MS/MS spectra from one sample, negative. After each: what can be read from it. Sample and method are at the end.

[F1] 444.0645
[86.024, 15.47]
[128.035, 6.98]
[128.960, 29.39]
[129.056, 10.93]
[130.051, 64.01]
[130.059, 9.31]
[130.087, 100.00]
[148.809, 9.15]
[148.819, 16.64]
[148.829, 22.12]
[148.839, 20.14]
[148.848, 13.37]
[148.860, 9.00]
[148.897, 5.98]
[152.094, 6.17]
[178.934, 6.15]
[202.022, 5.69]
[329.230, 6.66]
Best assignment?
No annotation. The spectrum may be mixed. Observed at 0.8 min. Energy setting: 30.

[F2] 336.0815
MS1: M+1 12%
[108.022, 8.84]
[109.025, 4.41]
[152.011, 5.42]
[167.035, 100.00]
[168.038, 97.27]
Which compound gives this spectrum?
Composition C16H15O8-; not identified further. What was isolated is the M+1 isotope of that ion. Estimated probability 0.96. Observed at 0.8 min. Energy setting: 30.

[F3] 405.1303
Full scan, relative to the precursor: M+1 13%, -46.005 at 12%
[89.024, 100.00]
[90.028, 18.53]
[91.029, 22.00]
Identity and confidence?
Tentative composition C17H23O11-. What was isolated is the M+2 isotope of that ion. Estimated probability 0.55. Observed at 0.7 min. Energy setting: 30.

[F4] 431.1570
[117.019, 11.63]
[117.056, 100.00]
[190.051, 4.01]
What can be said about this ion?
Ion C19H27O11-, likely [M+HCOO]- of C18H26O9; structure open. Estimated probability 0.70. Observed at 0.8 min. Energy setting: 30.
Structure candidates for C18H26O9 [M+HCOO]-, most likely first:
- CC(C)C(O)C(=O)OCc1ccc(OC2OC(CO)C(O)C(O)C2O)cc1 (in silico) (12%)
- not listed (88%)

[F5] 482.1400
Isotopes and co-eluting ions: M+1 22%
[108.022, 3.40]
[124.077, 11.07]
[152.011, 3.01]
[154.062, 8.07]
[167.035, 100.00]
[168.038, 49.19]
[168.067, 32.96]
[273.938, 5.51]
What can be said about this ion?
Ion C22H25O12-, likely [M-H]- of C22H26O12; structure open. What was isolated is the M+1 isotope of that ion. Estimated probability 0.78. Observed at 0.8 min. Energy setting: 30.

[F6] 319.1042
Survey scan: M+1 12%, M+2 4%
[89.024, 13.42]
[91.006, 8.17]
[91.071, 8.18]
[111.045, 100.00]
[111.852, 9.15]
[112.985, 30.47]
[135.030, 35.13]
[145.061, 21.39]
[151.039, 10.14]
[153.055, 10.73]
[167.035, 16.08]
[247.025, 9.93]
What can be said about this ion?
Tentative composition C13H19O9-. Estimated probability 0.79. Observed at 0.7 min. Energy setting: 30.

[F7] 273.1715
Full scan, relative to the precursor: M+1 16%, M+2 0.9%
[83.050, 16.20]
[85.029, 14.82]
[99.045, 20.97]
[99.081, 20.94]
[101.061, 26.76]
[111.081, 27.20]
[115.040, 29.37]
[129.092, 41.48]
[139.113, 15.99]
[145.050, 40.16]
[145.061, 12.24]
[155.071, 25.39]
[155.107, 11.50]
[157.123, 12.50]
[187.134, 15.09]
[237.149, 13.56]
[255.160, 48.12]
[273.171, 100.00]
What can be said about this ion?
Tentatively the lipid FA 14:1;O3 (C14H26O5, [M-H]-). Estimated probability 0.50. Observed at 0.7 min. Energy setting: 30.

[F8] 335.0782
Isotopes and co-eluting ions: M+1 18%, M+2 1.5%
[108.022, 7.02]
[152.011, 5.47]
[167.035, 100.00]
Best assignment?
Composition C16H15O8-; not identified further. Likely class: Benzene and substituted derivatives. Estimated probability 0.98. Observed at 0.8 min. Energy setting: 30.

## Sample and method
Species: Helicoverpa armigera
MS platform: Thermo Fusion Tribrid Orbitrap
Study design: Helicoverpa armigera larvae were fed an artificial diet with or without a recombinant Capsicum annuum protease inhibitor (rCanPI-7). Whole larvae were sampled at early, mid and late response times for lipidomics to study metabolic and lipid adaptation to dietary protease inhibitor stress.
Method: negative mode
Treatment: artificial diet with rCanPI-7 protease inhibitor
Medium: artificial diet
Time: early response (0.5-6 h)
Material: whole larvae
Data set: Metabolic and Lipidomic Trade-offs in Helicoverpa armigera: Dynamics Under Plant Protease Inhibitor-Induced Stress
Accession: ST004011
